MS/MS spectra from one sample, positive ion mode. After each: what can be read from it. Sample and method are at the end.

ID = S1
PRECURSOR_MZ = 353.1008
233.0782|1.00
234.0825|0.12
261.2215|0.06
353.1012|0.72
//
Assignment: Likely formula C18H18O6 ([M+Na]+, ion C18H18NaO6+). Estimated probability 0.77. RT = 5.4 min.
Ranked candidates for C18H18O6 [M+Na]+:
- 19% O=C(OCCOCCOC(=O)c1ccccc1O)c1ccccc1 (in silico)
- 81% not listed
Peak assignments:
- 233.0782 C11H14NaO4+
- 353.1012 C18H18NaO6+ precursor

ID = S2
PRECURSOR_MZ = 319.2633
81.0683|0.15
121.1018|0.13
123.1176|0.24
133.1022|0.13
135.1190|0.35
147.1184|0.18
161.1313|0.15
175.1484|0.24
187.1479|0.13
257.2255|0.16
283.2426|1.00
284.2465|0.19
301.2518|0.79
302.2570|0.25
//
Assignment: Tentative composition C21H35O2+. This scan alone may not settle the call. Estimated probability 0.88. RT = 5.5 min.
Ranked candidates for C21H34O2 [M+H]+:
- 20% 3alpha-hydroxy-5alpha-pregnan-20-one, CC(=O)C1CCC2C3CCC4CC(O)CCC4(C)C3CCC12C
- 11% 5alpha-pregnan-20beta-ol-3-one, CC(O)C1CCC2C3CCC4CC(=O)CCC4(C)C3CCC12C
- 11% pregnenediol, CC(O)C1CCC2C3CC=C4CC(O)CCC4(C)C3CCC12C
- 6% Pregn-4-ene-3,20-diol, CC(O)C1CCC2C3CCC4=CC(O)CCC4(C)C3CCC12C
- 3% CC(=O)C1CCC2C3CC(C)C4CC(O)CCC4C3CCC12C
- 49% not listed
Peak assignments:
- 121.1018 C9H13+
- 123.1176 C9H15+
- 175.1484 C13H19+
- 187.1479 C14H19+
- 257.2255 C19H29+
- 283.2426 C21H31+
- 301.2518 C21H33O+

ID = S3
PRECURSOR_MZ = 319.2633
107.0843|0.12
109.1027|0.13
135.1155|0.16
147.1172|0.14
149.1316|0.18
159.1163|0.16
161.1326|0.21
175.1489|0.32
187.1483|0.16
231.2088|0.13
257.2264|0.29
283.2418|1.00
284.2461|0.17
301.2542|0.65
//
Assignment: Tentative composition C21H35O2+. This scan alone may not settle the call. Estimated probability 0.88. RT = 5.5 min.
Ranked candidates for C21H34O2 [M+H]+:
- 20% 3alpha-hydroxy-5alpha-pregnan-20-one, CC(=O)C1CCC2C3CCC4CC(O)CCC4(C)C3CCC12C
- 11% 5alpha-pregnan-20beta-ol-3-one, CC(O)C1CCC2C3CCC4CC(=O)CCC4(C)C3CCC12C
- 11% pregnenediol, CC(O)C1CCC2C3CC=C4CC(O)CCC4(C)C3CCC12C
- 6% Pregn-4-ene-3,20-diol, CC(O)C1CCC2C3CCC4=CC(O)CCC4(C)C3CCC12C
- 3% CC(=O)C1CCC2C3CC(C)C4CC(O)CCC4C3CCC12C
- 49% not listed
Peak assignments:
- 147.1172 C11H15+
- 149.1316 C11H17+
- 159.1163 C12H15+
- 161.1326 C12H17+
- 175.1489 C13H19+
- 187.1483 C14H19+
- 257.2264 C19H29+
- 283.2418 C21H31+

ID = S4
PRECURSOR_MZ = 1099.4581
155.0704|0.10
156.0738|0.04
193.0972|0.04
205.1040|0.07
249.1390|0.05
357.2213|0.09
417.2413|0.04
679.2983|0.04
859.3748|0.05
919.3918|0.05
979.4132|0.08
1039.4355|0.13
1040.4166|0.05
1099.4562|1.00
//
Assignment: Neutral losses: C2H4O2 to 1039.4355, C6H12O6 to 919.3918. Small ions: 155.0704 C8H11O3+. Formula: undetermined. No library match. RT = 5.4 min

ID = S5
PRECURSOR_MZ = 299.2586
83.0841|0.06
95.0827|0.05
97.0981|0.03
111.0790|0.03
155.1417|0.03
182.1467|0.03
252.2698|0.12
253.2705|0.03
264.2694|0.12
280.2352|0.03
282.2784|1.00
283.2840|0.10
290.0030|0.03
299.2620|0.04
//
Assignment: Ion formula C18H35O3+; adduct and structure open. This scan alone may not settle the call. Much of the strong signal is not assigned to this ion. RT = 5.4 min

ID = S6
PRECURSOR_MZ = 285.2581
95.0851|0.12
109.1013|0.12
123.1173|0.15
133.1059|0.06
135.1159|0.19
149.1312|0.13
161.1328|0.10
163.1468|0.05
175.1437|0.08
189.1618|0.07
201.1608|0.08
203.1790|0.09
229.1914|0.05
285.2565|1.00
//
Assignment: Tentative composition C21H33+. RT = 5.4 min

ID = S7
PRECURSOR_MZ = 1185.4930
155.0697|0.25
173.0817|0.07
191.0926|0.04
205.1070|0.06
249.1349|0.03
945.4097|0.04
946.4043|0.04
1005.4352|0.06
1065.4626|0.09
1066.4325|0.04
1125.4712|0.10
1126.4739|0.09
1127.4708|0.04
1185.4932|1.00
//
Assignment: Neutral losses: C2H4O2 to 1125.4712. Formula: undetermined. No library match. RT = 5.5 min

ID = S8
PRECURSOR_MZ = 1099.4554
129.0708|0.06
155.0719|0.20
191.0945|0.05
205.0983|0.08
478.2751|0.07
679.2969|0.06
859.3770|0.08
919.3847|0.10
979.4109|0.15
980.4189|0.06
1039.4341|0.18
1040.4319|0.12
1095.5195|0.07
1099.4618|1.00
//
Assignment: Neutral losses: C2H4O2 to 1039.4341. Formula: undetermined. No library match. RT = 5.4 min

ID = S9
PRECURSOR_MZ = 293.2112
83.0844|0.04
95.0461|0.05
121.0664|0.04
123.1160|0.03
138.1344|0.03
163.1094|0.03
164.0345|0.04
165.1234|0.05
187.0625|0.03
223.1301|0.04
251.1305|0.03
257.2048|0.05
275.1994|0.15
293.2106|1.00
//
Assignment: Tentative composition C18H29O3+. RT = 5.5 min

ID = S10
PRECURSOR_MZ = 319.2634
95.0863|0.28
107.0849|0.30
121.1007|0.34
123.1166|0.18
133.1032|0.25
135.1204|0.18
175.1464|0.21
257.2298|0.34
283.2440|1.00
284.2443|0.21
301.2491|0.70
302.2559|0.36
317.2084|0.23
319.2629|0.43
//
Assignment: Ion formula C21H35O2+; adduct and structure open. RT = 5.5 min

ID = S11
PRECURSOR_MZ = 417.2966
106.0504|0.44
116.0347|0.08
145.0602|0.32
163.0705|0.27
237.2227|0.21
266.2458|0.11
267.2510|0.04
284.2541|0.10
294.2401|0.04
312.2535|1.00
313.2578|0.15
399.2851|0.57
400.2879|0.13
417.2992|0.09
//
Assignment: Tentative composition C21H41N2O6+. This scan alone may not settle the call. Estimated probability 0.81. RT = 5.5 min.
Peak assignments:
- 106.0504 C3H8NO3+
- 116.0347 C4H6NO3+
- 145.0602 C5H9N2O3+
- 163.0705 C5H11N2O4+
- 312.2535 C18H34NO3+
- 399.2851 C21H39N2O5+
- 417.2992 C21H41N2O6+ precursor

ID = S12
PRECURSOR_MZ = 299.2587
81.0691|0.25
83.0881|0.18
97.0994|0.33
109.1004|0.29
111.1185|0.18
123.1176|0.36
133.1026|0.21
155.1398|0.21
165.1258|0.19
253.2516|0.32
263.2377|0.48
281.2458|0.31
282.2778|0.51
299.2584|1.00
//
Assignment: Ion formula C18H35O3+; adduct and structure open. RT = 5.4 min

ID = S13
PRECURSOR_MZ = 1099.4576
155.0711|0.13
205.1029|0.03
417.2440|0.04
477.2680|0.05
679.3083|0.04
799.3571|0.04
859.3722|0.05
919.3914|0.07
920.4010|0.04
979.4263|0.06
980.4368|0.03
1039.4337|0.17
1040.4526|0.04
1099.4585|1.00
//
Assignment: Neutral losses: C2H4O2 to 1039.4337, C6H12O6 to 919.3914. Formula: undetermined. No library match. RT = 5.4 min

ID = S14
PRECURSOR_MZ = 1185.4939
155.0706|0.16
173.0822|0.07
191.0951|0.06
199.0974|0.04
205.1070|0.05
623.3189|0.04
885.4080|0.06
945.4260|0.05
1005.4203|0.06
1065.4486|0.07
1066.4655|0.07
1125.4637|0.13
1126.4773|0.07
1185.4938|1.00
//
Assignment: Small ions: 173.0822 C9H9N4+, 155.0706 C8H11O3+. Formula: undetermined. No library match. RT = 5.5 min

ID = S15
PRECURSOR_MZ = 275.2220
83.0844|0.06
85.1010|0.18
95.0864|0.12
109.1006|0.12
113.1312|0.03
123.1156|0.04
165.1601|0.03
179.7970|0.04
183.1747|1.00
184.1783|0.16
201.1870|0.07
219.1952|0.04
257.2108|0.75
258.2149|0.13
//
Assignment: Neutral losses: H2O to 257.2108. Ranked ion formulas (unconfirmed): C15H31O4+ (46% of fragment height). Top candidate: [M+H]+ of C15H30O4. Assuming C15H31O4+: peaks explained: 257.2108 C15H29O3+, 183.1747 C12H23O+, 109.1006 C8H13+, 95.0864 C7H11+, 85.1010 C6H13+. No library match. RT = 5.6 min

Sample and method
Species: Homo sapiens
Acquired on: maXis
Study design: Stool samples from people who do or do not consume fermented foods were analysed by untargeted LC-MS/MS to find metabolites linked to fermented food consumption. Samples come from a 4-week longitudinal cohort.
Material: feces
Title: Danone fermentation study
Keywords: fecal, fermentation, fermented foods
Accession: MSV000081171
